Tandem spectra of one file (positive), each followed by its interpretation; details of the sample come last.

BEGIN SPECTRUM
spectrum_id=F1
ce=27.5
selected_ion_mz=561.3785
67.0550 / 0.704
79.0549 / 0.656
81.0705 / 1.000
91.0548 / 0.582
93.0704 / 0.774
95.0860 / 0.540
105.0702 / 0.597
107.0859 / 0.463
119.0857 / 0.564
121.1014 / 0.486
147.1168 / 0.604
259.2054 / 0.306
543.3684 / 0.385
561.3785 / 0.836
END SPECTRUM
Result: C33H53O7+; most likely C33H52O7 as [M+H]+. No structure assigned. Confidence 0.73.
Peak formulas, by exact mass: 67.0550 = C5H7+; 79.0549 = C6H7+; 81.0705 = C6H9+; 91.0548 = C7H7+; 93.0704 = C7H9+; 95.0860 = C7H11+; 105.0702 = C8H9+; 107.0859 = C8H11+; 119.0857 = C9H11+; 121.1014 = C9H13+; 147.1168 = C11H15+; 259.2054 = C18H27O+; 543.3684 = C33H51O6+; 561.3785 = precursor

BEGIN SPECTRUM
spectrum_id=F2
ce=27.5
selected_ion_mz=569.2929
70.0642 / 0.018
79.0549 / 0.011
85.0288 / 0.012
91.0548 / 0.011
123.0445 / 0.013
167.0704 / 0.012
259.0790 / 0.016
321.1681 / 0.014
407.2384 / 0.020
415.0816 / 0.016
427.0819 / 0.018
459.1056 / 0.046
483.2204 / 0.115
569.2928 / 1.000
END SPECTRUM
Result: By mass alone: 123.0445 C7H7O2+, 91.0548 C7H7+, 85.0288 C4H5O2+, 79.0549 C6H7+.

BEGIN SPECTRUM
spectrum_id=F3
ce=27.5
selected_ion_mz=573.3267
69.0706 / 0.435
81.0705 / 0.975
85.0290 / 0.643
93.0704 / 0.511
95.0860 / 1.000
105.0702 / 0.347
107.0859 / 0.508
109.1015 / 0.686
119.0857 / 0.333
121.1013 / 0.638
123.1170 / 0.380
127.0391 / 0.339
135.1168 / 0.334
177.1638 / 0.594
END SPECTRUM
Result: C29H49O11+; most likely C29H48O11 as [M+H]+. No structure assigned. Confidence 0.89.
Peak formulas, by exact mass: 69.0706 = C5H9+; 81.0705 = C6H9+; 85.0290 = C4H5O2+; 93.0704 = C7H9+; 95.0860 = C7H11+; 105.0702 = C8H9+; 107.0859 = C8H11+; 109.1015 = C8H13+; 119.0857 = C9H11+; 121.1013 = C9H13+; 123.1170 = C9H15+; 127.0391 = C6H7O3+; 135.1168 = C10H15+; 177.1638 = C13H21+

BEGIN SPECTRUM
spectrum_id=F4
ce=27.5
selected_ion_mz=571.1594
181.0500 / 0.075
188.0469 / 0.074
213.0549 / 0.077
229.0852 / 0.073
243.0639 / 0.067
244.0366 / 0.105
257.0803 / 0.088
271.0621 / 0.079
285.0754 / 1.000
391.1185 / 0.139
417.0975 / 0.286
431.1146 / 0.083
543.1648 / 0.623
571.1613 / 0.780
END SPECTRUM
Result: Best ion formula, uncertain: C32H27O10+. Confidence 0.88.
Peak formulas, by exact mass: 181.0500 = C9H9O4+; 213.0549 = C13H9O3+; 244.0366 = C13H8O5+•; 257.0803 = C15H13O4+; 285.0754 = C16H13O5+; 391.1185 = C23H19O6+; 417.0975 = C24H17O7+; 431.1146 = C25H19O7+; 543.1648 = C31H27O9+; 571.1613 = precursor

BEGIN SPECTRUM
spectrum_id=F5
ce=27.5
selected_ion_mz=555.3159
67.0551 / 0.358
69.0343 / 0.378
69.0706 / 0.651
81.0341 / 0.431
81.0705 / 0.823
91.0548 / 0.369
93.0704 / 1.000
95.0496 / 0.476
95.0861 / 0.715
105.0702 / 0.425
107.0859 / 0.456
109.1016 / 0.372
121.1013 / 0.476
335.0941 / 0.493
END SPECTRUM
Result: C29H47O10+; most likely C29H46O10 as [M+H]+. No structure assigned. Likely class: Prenol lipids. Confidence 0.74.
Peak formulas, by exact mass: 67.0551 = C5H7+; 69.0343 = C4H5O+; 69.0706 = C5H9+; 81.0341 = C5H5O+; 81.0705 = C6H9+; 91.0548 = C7H7+; 93.0704 = C7H9+; 95.0496 = C6H7O+; 95.0861 = C7H11+; 105.0702 = C8H9+; 107.0859 = C8H11+; 109.1016 = C8H13+; 121.1013 = C9H13+

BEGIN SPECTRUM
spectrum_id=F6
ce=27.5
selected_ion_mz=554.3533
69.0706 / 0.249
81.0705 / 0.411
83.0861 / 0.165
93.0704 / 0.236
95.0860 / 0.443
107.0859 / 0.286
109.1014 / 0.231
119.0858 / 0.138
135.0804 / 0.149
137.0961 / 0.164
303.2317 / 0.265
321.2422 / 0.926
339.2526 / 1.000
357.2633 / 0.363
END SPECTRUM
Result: Best ion formula, uncertain: C26H52NO11+. Confidence 0.63.
Peak formulas, by exact mass: 69.0706 = C5H9+; 81.0705 = C6H9+; 83.0861 = C6H11+; 93.0704 = C7H9+; 95.0860 = C7H11+; 107.0859 = C8H11+; 109.1014 = C8H13+; 119.0858 = C9H11+; 135.0804 = C9H11O+; 137.0961 = C9H13O+; 303.2317 = C20H31O2+; 357.2633 = C20H37O5+

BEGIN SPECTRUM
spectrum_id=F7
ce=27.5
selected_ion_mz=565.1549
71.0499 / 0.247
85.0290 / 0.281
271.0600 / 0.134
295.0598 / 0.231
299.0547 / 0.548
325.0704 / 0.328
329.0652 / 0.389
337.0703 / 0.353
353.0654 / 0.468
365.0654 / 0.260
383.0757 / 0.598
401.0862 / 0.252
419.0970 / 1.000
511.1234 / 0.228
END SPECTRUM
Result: [M+H]+ of C26H28O14; a weak lead is 6-C-[2-O-rhamnopyranosyl-(1''->2')]-xylopyranosylluteolin, CC1OC(OC2C(c3c(O)cc4oc(-c5ccc(O)c(O)c5)cc(=O)c4c3O)OCC(O)C2O)C(O)C(O)C1O or something close to it. Likely class: Flavonoids. Confidence 0.52.
Peak formulas, by exact mass: 71.0499 = C4H7O+; 85.0290 = C4H5O2+; 271.0600 = C15H11O5+; 295.0598 = C17H11O5+; 299.0547 = C16H11O6+; 325.0704 = C18H13O6+; 329.0652 = C17H13O7+; 337.0703 = C19H13O6+; 353.0654 = C19H13O7+; 383.0757 = C20H15O8+; 401.0862 = C20H17O9+; 419.0970 = C20H19O10+; 511.1234 = C26H23O11+
Structure candidates for C26H28O14 [M+H]+, most likely first: CC1OC(OC2C(c3c(O)cc4oc(-c5ccc(O)c(O)c5)cc(=O)c4c3O)OC(CO)C2O)C(O)C(O)C1O, p=6%; 6-C-[2-O-rhamnopyranosyl-(1''->2')]-xylopyranosylluteolin, CC1OC(OC2C(c3c(O)cc4oc(-c5ccc(O)c(O)c5)cc(=O)c4c3O)OCC(O)C2O)C(O)C(O)C1O, p=4%; none of these, p=90%

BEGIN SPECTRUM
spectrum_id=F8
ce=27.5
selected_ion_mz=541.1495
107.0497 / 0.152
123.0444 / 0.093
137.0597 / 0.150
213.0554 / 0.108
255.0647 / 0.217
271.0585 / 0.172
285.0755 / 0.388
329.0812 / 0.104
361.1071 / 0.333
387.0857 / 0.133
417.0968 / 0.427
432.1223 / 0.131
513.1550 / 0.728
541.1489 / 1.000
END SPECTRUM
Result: Best ion formula, uncertain: C31H25O9+. Confidence 0.53.
Peak formulas, by exact mass: 107.0497 = C7H7O+; 123.0444 = C7H7O2+; 137.0597 = C8H9O2+; 213.0554 = C13H9O3+; 255.0647 = C15H11O4+; 285.0755 = C16H13O5+; 329.0812 = C21H13O4+; 361.1071 = C22H17O5+; 387.0857 = C23H15O6+; 417.0968 = C24H17O7+; 432.1223 = C25H20O7+•; 513.1550 = C30H25O8+; 541.1489 = precursor

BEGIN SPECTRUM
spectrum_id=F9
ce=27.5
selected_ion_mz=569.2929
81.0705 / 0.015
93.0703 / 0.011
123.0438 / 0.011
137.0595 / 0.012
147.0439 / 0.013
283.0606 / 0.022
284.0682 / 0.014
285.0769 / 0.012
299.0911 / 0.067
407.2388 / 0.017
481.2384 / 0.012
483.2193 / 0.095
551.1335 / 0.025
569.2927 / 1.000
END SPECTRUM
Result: By mass alone: 123.0438 C7H7O2+, 93.0703 C7H9+, 81.0705 C6H9+. Ranked ion formulas (unconfirmed): C33H45O6S+ 0.17.

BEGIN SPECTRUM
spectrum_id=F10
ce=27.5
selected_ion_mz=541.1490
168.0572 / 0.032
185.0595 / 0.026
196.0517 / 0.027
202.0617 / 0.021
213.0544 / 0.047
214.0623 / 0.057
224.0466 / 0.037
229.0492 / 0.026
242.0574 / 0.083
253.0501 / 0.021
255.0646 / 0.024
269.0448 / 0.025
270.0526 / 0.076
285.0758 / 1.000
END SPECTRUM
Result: Ranked ion formulas (unconfirmed): C31H25O9+ 0.85. If right, neutral C31H24O9, [M+H]+. Assuming C31H25O9+: main product ions: 285.0758 C16H13O5+, 213.0544 C13H9O3+.

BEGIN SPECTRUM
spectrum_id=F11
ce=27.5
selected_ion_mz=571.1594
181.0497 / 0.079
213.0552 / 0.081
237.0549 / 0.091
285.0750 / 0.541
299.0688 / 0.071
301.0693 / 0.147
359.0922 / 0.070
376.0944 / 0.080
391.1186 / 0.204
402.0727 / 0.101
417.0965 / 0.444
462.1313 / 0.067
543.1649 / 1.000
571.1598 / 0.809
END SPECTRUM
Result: Best ion formula, uncertain: C32H27O10+. Confidence 0.88.
Peak formulas, by exact mass: 181.0497 = C9H9O4+; 213.0552 = C13H9O3+; 237.0549 = C15H9O3+; 359.0922 = C22H15O5+; 391.1186 = C23H19O6+; 402.0727 = C23H14O7+•; 417.0965 = C24H17O7+; 543.1649 = C31H27O9+; 571.1598 = precursor

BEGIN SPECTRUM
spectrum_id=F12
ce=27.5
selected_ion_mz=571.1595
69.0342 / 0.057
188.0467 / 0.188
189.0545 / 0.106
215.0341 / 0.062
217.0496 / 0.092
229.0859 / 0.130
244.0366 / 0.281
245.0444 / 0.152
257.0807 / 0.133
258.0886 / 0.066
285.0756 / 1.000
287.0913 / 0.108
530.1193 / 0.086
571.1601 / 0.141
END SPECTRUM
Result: C32H27O10+; most likely C32H26O10 as [M+H]+. No structure assigned. Confidence 0.79.
Peak formulas, by exact mass: 69.0342 = C4H5O+; 188.0467 = C11H8O3+•; 189.0545 = C11H9O3+; 215.0341 = C12H7O4+; 217.0496 = C12H9O4+; 229.0859 = C14H13O3+; 244.0366 = C13H8O5+•; 245.0444 = C13H9O5+; 257.0807 = C15H13O4+; 285.0756 = C16H13O5+; 287.0913 = C16H15O5+; 571.1601 = precursor
Structure candidates for C32H26O10 [M+H]+, most likely first: Cc1c(O)cc2c(c1O)C(=O)c1c(cc(O)c(C)c1O)C2C1c2cc(O)c(C)c(O)c2C(=O)c2c1cc(O)c(C)c2O, p=11%; none of these, p=89%

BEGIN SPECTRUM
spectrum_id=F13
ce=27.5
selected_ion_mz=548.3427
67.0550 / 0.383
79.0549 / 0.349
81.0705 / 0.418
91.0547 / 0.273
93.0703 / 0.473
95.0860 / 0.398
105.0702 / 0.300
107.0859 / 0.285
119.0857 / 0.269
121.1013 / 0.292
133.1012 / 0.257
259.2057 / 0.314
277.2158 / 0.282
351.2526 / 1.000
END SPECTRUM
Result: A weak lead: MGMG 18:3;O, C27H46O10, [M+NH4]+. Confidence 0.55.
Peak formulas, by exact mass: 67.0550 = C5H7+; 79.0549 = C6H7+; 81.0705 = C6H9+; 91.0547 = C7H7+; 93.0703 = C7H9+; 95.0860 = C7H11+; 105.0702 = C8H9+; 107.0859 = C8H11+; 119.0857 = C9H11+; 121.1013 = C9H13+; 133.1012 = C10H13+; 259.2057 = C18H27O+; 277.2158 = C18H29O2+; 351.2526 = C21H35O4+

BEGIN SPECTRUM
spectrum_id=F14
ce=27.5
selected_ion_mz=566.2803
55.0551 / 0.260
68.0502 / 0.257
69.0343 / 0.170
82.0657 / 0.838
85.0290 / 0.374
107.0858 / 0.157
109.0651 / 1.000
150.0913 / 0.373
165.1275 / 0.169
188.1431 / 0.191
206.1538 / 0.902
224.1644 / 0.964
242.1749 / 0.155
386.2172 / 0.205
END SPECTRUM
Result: C25H44NO13+; most likely C25H43NO13 as [M+H]+. No structure assigned. Confidence 0.83.
Peak formulas, by exact mass: 55.0551 = C4H7+; 68.0502 = C4H6N+; 69.0343 = C4H5O+; 82.0657 = C5H8N+; 85.0290 = C4H5O2+; 107.0858 = C8H11+; 109.0651 = C7H9O+; 150.0913 = C9H12NO+; 165.1275 = C11H17O+; 188.1431 = C13H18N+; 206.1538 = C13H20NO+; 224.1644 = C13H22NO2+; 242.1749 = C13H24NO3+; 386.2172 = C19H32NO7+

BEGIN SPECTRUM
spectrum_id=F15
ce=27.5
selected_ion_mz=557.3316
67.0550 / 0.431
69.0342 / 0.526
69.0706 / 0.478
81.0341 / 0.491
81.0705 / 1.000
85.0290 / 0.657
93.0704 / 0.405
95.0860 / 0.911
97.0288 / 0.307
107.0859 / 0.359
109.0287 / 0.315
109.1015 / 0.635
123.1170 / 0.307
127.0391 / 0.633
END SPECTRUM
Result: C29H49O10+; most likely C29H48O10 as [M+H]+. No structure assigned. Confidence 0.87.
Peak formulas, by exact mass: 67.0550 = C5H7+; 69.0342 = C4H5O+; 69.0706 = C5H9+; 81.0341 = C5H5O+; 81.0705 = C6H9+; 85.0290 = C4H5O2+; 93.0704 = C7H9+; 95.0860 = C7H11+; 97.0288 = C5H5O2+; 107.0859 = C8H11+; 109.0287 = C6H5O2+; 109.1015 = C8H13+; 123.1170 = C9H15+; 127.0391 = C6H7O3+

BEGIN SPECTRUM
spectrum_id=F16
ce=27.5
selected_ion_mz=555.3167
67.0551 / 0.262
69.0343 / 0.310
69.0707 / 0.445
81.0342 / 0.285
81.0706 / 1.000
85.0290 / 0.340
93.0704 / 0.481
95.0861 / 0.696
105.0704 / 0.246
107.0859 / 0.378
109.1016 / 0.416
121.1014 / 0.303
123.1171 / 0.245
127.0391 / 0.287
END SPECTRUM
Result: C29H47O10+; most likely C29H46O10 as [M+H]+. No structure assigned. Likely class: Prenol lipids. Confidence 0.76.
Peak formulas, by exact mass: 67.0551 = C5H7+; 69.0343 = C4H5O+; 69.0707 = C5H9+; 81.0342 = C5H5O+; 81.0706 = C6H9+; 85.0290 = C4H5O2+; 93.0704 = C7H9+; 95.0861 = C7H11+; 105.0704 = C8H9+; 107.0859 = C8H11+; 109.1016 = C8H13+; 121.1014 = C9H13+; 123.1171 = C9H15+; 127.0391 = C6H7O3+

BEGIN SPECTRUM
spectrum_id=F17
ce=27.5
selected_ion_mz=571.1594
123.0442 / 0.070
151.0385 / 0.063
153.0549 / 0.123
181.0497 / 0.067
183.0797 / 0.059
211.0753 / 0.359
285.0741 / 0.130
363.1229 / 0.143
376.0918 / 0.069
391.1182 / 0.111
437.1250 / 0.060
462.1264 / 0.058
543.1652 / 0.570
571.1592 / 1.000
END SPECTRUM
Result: Losses from the precursor: CO to 543.1652. By mass alone: 153.0549 C8H9O3+, 123.0442 C7H7O2+.

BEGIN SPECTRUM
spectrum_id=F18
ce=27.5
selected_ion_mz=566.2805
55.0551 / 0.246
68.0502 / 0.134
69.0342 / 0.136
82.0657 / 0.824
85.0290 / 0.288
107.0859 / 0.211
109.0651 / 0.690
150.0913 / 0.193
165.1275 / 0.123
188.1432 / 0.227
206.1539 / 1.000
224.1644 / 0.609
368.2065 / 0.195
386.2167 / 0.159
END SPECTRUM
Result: C25H44NO13+; most likely C25H43NO13 as [M+H]+. No structure assigned. Confidence 0.83.
Peak formulas, by exact mass: 55.0551 = C4H7+; 68.0502 = C4H6N+; 69.0342 = C4H5O+; 82.0657 = C5H8N+; 85.0290 = C4H5O2+; 107.0859 = C8H11+; 109.0651 = C7H9O+; 150.0913 = C9H12NO+; 165.1275 = C11H17O+; 188.1432 = C13H18N+; 206.1539 = C13H20NO+; 224.1644 = C13H22NO2+; 368.2065 = C19H30NO6+; 386.2167 = C19H32NO7+

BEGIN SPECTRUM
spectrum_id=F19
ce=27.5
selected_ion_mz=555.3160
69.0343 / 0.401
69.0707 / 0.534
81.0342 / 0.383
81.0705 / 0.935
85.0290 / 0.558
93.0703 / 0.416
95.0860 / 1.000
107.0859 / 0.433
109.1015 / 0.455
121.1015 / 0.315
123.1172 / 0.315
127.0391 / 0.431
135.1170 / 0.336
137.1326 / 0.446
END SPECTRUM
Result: C29H47O10+; most likely C29H46O10 as [M+H]+. No structure assigned. Likely class: Prenol lipids. Confidence 0.76.
Peak formulas, by exact mass: 69.0343 = C4H5O+; 69.0707 = C5H9+; 81.0342 = C5H5O+; 81.0705 = C6H9+; 85.0290 = C4H5O2+; 93.0703 = C7H9+; 95.0860 = C7H11+; 107.0859 = C8H11+; 109.1015 = C8H13+; 121.1015 = C9H13+; 123.1172 = C9H15+; 127.0391 = C6H7O3+; 135.1170 = C10H15+; 137.1326 = C10H17+

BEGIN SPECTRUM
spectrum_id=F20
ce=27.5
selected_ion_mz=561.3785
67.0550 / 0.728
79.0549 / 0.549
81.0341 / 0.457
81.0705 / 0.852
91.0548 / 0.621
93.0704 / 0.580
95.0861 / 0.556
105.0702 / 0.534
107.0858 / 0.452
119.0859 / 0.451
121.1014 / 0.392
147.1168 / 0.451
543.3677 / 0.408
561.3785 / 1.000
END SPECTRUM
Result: C33H53O7+; most likely C33H52O7 as [M+H]+. No structure assigned. Confidence 0.75.
Peak formulas, by exact mass: 67.0550 = C5H7+; 79.0549 = C6H7+; 81.0341 = C5H5O+; 81.0705 = C6H9+; 91.0548 = C7H7+; 93.0704 = C7H9+; 95.0861 = C7H11+; 105.0702 = C8H9+; 107.0858 = C8H11+; 119.0859 = C9H11+; 121.1014 = C9H13+; 147.1168 = C11H15+; 543.3677 = C33H51O6+; 561.3785 = precursor

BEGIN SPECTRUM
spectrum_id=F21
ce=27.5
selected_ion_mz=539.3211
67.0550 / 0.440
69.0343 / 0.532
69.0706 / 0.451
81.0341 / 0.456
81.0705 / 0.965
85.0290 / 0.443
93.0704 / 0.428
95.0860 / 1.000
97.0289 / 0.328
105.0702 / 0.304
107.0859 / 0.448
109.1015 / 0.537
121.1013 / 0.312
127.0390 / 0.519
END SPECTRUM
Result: Best ion formula, uncertain: C29H47O9+. Confidence 0.78.
Peak formulas, by exact mass: 67.0550 = C5H7+; 69.0343 = C4H5O+; 69.0706 = C5H9+; 81.0341 = C5H5O+; 81.0705 = C6H9+; 85.0290 = C4H5O2+; 93.0704 = C7H9+; 95.0860 = C7H11+; 97.0289 = C5H5O2+; 105.0702 = C8H9+; 107.0859 = C8H11+; 109.1015 = C8H13+; 121.1013 = C9H13+; 127.0390 = C6H7O3+

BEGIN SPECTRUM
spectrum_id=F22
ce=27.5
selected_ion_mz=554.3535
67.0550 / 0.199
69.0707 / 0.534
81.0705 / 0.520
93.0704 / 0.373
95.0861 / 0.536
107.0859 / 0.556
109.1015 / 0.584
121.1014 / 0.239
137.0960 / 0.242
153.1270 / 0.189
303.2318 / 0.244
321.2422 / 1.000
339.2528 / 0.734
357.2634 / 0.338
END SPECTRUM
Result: Best ion formula, uncertain: C26H52NO11+. Confidence 0.63.
Peak formulas, by exact mass: 67.0550 = C5H7+; 69.0707 = C5H9+; 81.0705 = C6H9+; 93.0704 = C7H9+; 95.0861 = C7H11+; 107.0859 = C8H11+; 109.1015 = C8H13+; 121.1014 = C9H13+; 137.0960 = C9H13O+; 153.1270 = C10H17O+; 303.2318 = C20H31O2+; 357.2634 = C20H37O5+

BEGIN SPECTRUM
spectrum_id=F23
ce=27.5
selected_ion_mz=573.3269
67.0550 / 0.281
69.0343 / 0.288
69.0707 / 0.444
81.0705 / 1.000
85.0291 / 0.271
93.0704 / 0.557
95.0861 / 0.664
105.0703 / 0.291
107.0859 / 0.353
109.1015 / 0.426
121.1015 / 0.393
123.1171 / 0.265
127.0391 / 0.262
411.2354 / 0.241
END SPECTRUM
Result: C29H49O11+; most likely C29H48O11 as [M+H]+. No structure assigned. Confidence 0.89.
Peak formulas, by exact mass: 67.0550 = C5H7+; 69.0343 = C4H5O+; 69.0707 = C5H9+; 81.0705 = C6H9+; 85.0291 = C4H5O2+; 93.0704 = C7H9+; 95.0861 = C7H11+; 105.0703 = C8H9+; 107.0859 = C8H11+; 109.1015 = C8H13+; 121.1015 = C9H13+; 123.1171 = C9H15+; 127.0391 = C6H7O3+

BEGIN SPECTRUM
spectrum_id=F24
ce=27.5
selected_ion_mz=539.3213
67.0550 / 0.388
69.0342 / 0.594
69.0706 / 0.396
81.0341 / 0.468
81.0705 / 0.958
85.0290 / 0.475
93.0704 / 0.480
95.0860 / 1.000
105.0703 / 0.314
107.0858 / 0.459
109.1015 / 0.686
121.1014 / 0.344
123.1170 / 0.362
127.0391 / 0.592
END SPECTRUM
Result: Best ion formula, uncertain: C29H47O9+. Confidence 0.78.
Peak formulas, by exact mass: 67.0550 = C5H7+; 69.0342 = C4H5O+; 69.0706 = C5H9+; 81.0341 = C5H5O+; 81.0705 = C6H9+; 85.0290 = C4H5O2+; 93.0704 = C7H9+; 95.0860 = C7H11+; 105.0703 = C8H9+; 107.0858 = C8H11+; 109.1015 = C8H13+; 121.1014 = C9H13+; 123.1170 = C9H15+; 127.0391 = C6H7O3+

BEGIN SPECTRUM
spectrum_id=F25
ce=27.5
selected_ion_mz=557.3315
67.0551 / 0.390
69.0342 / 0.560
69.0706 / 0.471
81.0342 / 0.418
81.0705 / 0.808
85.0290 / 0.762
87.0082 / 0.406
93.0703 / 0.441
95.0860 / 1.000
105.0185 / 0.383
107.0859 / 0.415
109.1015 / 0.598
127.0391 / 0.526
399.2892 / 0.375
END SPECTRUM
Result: C29H49O10+; most likely C29H48O10 as [M+H]+. No structure assigned. Confidence 0.87.
Peak formulas, by exact mass: 67.0551 = C5H7+; 69.0342 = C4H5O+; 69.0706 = C5H9+; 81.0342 = C5H5O+; 81.0705 = C6H9+; 85.0290 = C4H5O2+; 87.0082 = C3H3O3+; 93.0703 = C7H9+; 95.0860 = C7H11+; 105.0185 = C3H5O4+; 107.0859 = C8H11+; 109.1015 = C8H13+; 127.0391 = C6H7O3+; 399.2892 = C26H39O3+

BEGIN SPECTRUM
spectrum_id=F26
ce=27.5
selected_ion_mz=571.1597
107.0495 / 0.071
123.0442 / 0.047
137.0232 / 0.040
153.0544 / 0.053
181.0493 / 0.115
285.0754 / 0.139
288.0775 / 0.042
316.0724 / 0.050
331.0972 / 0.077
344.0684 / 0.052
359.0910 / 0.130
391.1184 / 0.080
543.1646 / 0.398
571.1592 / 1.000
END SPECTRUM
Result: C32H27O10+; most likely C32H26O10 as [M+H]+. No structure assigned. Confidence 0.77.
Peak formulas, by exact mass: 107.0495 = C7H7O+; 123.0442 = C7H7O2+; 137.0232 = C7H5O3+; 153.0544 = C8H9O3+; 181.0493 = C9H9O4+; 285.0754 = C16H13O5+; 288.0775 = C19H12O3+•; 316.0724 = C20H12O4+•; 331.0972 = C21H15O4+; 344.0684 = C21H12O5+•; 359.0910 = C22H15O5+; 391.1184 = C23H19O6+; 543.1646 = C31H27O9+; 571.1592 = precursor

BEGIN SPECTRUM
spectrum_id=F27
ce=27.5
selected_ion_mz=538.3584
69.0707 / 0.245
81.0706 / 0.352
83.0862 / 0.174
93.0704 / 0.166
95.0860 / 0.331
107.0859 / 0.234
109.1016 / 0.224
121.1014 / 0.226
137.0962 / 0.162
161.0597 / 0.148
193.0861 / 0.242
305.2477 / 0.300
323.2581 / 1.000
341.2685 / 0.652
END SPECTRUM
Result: C26H52NO10+; most likely C26H48O10 as [M+NH4]+. No structure assigned. Confidence 0.90.
Peak formulas, by exact mass: 69.0707 = C5H9+; 81.0706 = C6H9+; 83.0862 = C6H11+; 93.0704 = C7H9+; 95.0860 = C7H11+; 107.0859 = C8H11+; 109.1016 = C8H13+; 121.1014 = C9H13+; 137.0962 = C9H13O+; 161.0597 = C10H9O2+; 193.0861 = C11H13O3+; 341.2685 = C20H37O4+

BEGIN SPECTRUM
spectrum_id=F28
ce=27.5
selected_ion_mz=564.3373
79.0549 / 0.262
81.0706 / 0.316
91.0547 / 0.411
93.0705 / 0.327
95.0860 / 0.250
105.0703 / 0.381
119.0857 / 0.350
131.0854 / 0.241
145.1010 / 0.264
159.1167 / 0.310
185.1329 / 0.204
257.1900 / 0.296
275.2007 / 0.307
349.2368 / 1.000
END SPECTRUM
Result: C27H50NO11+; most likely C27H46O11 as [M+NH4]+. No structure assigned. Confidence 0.97.
Peak formulas, by exact mass: 79.0549 = C6H7+; 81.0706 = C6H9+; 91.0547 = C7H7+; 93.0705 = C7H9+; 95.0860 = C7H11+; 105.0703 = C8H9+; 119.0857 = C9H11+; 131.0854 = C10H11+; 145.1010 = C11H13+; 159.1167 = C12H15+; 185.1329 = C14H17+; 257.1900 = C18H25O+; 275.2007 = C18H27O2+

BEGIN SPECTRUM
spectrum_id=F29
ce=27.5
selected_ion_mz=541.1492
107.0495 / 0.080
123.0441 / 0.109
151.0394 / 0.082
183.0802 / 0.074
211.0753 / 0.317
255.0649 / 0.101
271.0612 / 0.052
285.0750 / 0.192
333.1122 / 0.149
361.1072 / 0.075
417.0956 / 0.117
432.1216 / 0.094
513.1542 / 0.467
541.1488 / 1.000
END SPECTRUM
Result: Best ion formula, uncertain: C31H25O9+. Confidence 0.78.
Peak formulas, by exact mass: 107.0495 = C7H7O+; 123.0441 = C7H7O2+; 151.0394 = C8H7O3+; 183.0802 = C13H11O+; 211.0753 = C14H11O2+; 255.0649 = C15H11O4+; 271.0612 = C15H11O5+; 333.1122 = C21H17O4+; 361.1072 = C22H17O5+; 432.1216 = C25H20O7+•; 513.1542 = C30H25O8+; 541.1488 = precursor

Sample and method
Organism listed for the study: Lespedeza thunbergii subsp. Formosa
MS platform: Q Exactive
Title: Reference metabolome of Lespedeza thunbergii subsp. Formosa, several tissues, redundant spectra removed
